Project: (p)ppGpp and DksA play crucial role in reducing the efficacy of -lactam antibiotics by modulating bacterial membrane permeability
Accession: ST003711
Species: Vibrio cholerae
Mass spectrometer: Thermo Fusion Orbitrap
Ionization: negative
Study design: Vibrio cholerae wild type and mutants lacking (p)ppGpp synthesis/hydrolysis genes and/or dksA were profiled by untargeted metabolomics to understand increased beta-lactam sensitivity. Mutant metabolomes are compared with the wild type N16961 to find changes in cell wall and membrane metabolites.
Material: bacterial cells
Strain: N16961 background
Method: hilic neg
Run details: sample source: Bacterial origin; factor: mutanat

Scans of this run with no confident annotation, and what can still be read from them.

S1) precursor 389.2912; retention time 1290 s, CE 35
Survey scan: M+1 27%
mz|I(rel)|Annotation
59.0135|100|C2H3O2-
68.9622|7|
78.0533|7|
92.9274|10|
103.0588|8|
107.1143|6|
108.9014|19|
110.0765|7|
110.8985|9|
138.1191|7|
160.9417|7|
189.9989|6|
210.0602|6|
241.8968|7|
Call: Tentative composition C21H41O6-. This scan alone may not settle the call.

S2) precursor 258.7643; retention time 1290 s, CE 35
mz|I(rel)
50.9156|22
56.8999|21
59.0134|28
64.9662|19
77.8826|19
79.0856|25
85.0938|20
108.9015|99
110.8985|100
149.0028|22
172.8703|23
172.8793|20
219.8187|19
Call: Likely inorganic or metal-containing ion.

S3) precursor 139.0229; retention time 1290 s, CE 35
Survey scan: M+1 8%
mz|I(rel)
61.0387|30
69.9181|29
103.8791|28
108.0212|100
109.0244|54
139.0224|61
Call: The ion is C6H4NO3-. The selected precursor is its M+1 isotope peak.

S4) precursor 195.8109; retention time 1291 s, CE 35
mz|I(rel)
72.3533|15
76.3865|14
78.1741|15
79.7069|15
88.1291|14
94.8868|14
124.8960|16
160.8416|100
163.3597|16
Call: Likely inorganic or metal-containing ion. This scan alone may not settle the call.

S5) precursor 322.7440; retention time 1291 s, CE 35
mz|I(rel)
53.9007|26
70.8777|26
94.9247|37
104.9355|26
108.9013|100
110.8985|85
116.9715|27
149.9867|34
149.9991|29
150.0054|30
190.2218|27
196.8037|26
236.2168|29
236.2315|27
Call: Likely inorganic or metal-containing ion.

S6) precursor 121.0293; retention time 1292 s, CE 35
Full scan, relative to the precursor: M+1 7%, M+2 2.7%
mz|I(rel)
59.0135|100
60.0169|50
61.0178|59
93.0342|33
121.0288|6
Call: Likely formula C7H6O2 ([M-H]-, ion C7H5O2-).

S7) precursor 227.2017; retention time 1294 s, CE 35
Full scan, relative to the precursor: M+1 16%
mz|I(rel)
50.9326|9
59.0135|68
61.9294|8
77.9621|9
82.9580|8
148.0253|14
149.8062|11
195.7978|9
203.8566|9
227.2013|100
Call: The ion is C14H27O2-.

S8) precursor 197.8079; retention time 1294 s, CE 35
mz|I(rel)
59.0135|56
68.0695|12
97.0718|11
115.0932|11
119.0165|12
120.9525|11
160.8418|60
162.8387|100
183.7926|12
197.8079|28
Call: Likely inorganic or metal-containing ion.

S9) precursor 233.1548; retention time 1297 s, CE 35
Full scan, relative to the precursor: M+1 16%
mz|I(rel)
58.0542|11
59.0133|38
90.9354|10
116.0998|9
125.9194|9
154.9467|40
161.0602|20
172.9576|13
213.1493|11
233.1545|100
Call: Tentative composition C15H21O2-.

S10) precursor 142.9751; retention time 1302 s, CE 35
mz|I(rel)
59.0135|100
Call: Tentative composition C2H4ClO5-. This ion alone may not settle the call. The spectrum may be mixed.

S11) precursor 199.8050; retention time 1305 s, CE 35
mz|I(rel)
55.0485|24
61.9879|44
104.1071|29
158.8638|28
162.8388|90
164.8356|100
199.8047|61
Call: Likely inorganic or metal-containing ion. This scan alone may not settle the call. The spectrum may be mixed.

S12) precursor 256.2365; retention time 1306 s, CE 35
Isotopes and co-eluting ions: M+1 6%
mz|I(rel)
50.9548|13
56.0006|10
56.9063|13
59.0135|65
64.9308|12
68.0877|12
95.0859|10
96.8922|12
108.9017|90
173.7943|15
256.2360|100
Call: The ion is C16H31O2-. The selected precursor is its M+1 isotope peak.

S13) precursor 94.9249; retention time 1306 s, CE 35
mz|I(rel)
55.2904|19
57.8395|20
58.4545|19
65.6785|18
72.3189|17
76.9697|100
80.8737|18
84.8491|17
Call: Likely inorganic or metal-containing ion. This scan alone may not settle the call.

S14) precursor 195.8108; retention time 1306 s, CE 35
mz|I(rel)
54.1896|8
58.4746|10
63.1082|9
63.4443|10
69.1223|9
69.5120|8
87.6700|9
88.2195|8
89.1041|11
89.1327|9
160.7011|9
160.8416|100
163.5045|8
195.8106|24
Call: Likely inorganic or metal-containing ion. This scan alone may not settle the call.

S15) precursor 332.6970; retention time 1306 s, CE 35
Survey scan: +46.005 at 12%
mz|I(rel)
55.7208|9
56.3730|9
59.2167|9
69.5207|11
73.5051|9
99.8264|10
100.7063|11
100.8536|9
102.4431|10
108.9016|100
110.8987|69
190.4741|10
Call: Likely inorganic or metal-containing ion. This scan alone may not settle the call.
